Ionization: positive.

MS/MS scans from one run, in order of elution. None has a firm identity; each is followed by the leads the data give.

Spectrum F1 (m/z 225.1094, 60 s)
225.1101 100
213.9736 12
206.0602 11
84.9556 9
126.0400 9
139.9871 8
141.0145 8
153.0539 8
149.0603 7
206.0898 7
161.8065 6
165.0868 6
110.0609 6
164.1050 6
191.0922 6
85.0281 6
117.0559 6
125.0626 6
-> Best ion formula, uncertain: C10H18NaO4+. A better scan would help confirm this.

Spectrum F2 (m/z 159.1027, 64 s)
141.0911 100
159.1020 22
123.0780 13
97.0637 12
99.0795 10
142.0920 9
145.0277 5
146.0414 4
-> Neutral losses: H2O to 141.0911. By mass alone: 141.0911 C8H13O2+.

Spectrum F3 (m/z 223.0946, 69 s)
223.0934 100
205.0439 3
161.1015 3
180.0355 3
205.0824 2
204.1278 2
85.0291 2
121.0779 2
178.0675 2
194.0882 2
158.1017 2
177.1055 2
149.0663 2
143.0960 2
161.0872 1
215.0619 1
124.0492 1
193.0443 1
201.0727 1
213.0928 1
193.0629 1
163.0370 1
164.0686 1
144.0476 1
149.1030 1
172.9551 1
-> Best ion formula, uncertain: C10H16NaO4+. A better scan would help confirm this.

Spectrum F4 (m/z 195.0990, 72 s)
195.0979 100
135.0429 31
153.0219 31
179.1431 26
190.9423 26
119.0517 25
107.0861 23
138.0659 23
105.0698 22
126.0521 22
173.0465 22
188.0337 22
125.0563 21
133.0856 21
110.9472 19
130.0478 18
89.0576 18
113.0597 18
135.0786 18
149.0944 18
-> Best ion formula, uncertain: C9H16NaO3+. The call may need more than this one scan.

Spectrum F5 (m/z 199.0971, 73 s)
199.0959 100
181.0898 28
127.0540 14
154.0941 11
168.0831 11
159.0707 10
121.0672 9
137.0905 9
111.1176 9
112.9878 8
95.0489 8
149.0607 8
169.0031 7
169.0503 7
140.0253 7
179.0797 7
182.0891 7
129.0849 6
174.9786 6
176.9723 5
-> Composition C10H15O4+; not identified further. A better scan would help confirm this.

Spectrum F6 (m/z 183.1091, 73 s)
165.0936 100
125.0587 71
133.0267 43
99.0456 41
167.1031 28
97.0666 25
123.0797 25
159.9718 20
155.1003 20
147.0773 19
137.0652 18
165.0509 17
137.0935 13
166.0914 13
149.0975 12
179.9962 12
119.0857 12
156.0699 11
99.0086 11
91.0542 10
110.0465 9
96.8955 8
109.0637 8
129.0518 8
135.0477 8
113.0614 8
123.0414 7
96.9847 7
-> Unassigned.

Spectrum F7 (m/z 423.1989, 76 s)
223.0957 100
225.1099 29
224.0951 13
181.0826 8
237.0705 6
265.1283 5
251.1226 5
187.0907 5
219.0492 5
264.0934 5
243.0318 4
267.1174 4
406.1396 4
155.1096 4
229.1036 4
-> Best ion formula, uncertain: C20H32NaO8+. (p = 0.79).
Peaks: 265.1283 C11H21O7+; 229.1036 C9H18NaO5+; 225.1099 C10H18NaO4+; 223.0957 C12H15O4+; 219.0492 C8H11O7+; 181.0826 C8H14NaO3+

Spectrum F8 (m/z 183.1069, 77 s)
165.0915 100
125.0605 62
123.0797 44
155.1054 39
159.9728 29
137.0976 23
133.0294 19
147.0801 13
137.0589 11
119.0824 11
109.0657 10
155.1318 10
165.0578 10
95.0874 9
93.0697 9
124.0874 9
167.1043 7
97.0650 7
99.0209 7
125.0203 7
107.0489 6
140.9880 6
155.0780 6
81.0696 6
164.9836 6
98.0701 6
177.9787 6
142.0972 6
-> Unassigned.

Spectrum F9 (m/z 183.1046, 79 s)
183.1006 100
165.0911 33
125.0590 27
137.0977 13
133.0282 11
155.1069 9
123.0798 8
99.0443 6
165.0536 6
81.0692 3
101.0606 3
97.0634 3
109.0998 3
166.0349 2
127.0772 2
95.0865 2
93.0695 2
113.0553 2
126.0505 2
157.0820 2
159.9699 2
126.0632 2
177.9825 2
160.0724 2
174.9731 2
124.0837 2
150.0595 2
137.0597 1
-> Unassigned.

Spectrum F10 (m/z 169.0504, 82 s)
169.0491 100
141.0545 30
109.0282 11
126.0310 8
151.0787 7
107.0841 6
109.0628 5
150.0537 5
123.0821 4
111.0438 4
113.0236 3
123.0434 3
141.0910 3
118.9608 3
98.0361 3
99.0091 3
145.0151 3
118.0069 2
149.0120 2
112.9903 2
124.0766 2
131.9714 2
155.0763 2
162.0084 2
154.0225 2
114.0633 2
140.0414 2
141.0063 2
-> Likely formula C8H8O4 ([M+H]+, ion C8H9O4+). A better scan would help confirm this. (p = 0.77).
Peaks: 169.0491 precursor; 141.0545 C7H9O3+ (loss of CO); 126.0310 C6H6O3+•; 123.0434 C7H7O2+ (loss of CH2O2); 113.0236 C5H5O3+ (loss of C3H4O); 111.0438 C6H7O2+ (loss of C2H2O2); 109.0282 C6H5O2+ (loss of C2H4O2)

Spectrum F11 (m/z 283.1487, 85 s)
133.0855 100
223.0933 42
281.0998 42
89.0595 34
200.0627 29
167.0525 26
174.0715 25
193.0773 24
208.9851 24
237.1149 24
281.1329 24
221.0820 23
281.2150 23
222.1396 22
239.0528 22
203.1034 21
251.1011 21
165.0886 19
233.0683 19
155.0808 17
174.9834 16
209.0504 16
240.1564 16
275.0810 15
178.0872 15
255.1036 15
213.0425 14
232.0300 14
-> By mass alone: 133.0855 C6H13O3+, 89.0595 C4H9O2+. Possible markers: 133.0855 (polyethylene glycol unit), 89.0595 (polyethylene glycol unit).

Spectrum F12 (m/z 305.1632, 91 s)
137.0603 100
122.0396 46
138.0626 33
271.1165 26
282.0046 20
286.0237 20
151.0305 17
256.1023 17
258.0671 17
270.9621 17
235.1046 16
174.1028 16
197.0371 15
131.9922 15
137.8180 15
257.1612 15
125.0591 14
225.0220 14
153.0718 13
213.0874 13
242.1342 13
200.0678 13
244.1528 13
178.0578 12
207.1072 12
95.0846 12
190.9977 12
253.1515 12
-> By mass alone: 95.0846 C7H11+.

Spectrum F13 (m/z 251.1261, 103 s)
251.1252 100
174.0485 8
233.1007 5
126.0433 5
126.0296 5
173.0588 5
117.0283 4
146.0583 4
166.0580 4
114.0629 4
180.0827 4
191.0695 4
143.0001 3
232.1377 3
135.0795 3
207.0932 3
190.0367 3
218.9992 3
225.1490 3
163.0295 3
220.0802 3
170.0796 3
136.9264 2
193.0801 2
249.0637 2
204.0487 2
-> Best ion formula, uncertain: C12H20NaO4+. A better scan would help confirm this.

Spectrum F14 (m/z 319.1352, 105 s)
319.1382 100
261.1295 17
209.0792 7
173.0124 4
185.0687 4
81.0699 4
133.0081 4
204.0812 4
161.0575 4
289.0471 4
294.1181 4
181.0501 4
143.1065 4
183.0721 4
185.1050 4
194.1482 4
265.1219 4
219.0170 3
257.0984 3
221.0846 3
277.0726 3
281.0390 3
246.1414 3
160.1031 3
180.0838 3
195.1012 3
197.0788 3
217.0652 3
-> By mass alone: 143.1065 C8H15O2+, 81.0699 C6H9+.

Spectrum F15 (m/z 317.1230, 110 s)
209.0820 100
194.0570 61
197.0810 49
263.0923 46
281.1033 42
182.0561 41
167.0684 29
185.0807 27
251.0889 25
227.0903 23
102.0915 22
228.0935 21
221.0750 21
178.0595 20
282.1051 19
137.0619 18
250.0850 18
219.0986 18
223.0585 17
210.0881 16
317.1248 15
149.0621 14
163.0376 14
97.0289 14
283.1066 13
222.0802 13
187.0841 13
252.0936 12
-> Composition C14H21O8+; not identified further. A better scan would help confirm this.

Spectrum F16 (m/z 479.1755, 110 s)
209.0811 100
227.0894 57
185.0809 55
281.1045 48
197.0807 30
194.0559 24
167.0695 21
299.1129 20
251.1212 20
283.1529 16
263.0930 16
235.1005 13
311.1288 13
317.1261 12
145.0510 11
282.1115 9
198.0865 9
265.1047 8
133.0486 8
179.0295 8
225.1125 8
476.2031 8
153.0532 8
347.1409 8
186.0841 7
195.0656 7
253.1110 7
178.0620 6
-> Likely formula C20H30O13 ([M+H]+, ion C20H31O13+). A better scan would help confirm this. (p = 0.74).
Peaks: 299.1129 C14H19O7+; 283.1529 C15H23O5+; 225.1125 C12H17O4+; 209.0811 C11H13O4+; 197.0807 C10H13O4+; 195.0656 C10H11O4+; 185.0809 C9H13O4+; 167.0695 C9H11O3+; 133.0486 C5H9O4+
Structure candidates for C20H30O13 [M+H]+, most likely first: Kelampayoside A, COc1cc(OC2OC(COC3OCC(O)(CO)C3O)C(O)C(O)C2O)cc(OC)c1OC 0.13; something else 0.87

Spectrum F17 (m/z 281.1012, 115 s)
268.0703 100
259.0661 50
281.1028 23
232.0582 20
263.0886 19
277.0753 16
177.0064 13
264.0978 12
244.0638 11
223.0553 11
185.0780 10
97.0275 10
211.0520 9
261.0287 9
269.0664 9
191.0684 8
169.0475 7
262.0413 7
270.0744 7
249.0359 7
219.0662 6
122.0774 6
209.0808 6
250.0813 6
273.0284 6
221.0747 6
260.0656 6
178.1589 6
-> Best ion formula, uncertain: C14H17O6+. A better scan would help confirm this. Much of the strong signal is not assigned to this ion.

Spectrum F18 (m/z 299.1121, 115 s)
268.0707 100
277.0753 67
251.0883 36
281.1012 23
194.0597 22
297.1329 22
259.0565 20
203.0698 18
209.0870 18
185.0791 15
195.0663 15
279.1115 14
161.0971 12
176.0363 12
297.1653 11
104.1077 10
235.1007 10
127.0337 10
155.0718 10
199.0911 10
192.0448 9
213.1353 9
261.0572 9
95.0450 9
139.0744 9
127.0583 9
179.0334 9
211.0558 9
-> Best ion formula, uncertain: C14H19O7+. This ion alone may not settle the call. Much of the strong signal is not assigned to this ion.

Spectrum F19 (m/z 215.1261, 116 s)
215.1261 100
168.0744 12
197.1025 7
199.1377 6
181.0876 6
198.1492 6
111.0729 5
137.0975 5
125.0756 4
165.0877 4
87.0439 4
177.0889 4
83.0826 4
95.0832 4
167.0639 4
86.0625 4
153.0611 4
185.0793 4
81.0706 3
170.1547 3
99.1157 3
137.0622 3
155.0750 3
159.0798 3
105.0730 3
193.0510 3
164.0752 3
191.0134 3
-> Neutral losses: C5H8O4 to 83.0826. By mass alone: 87.0439 C4H7O2+.
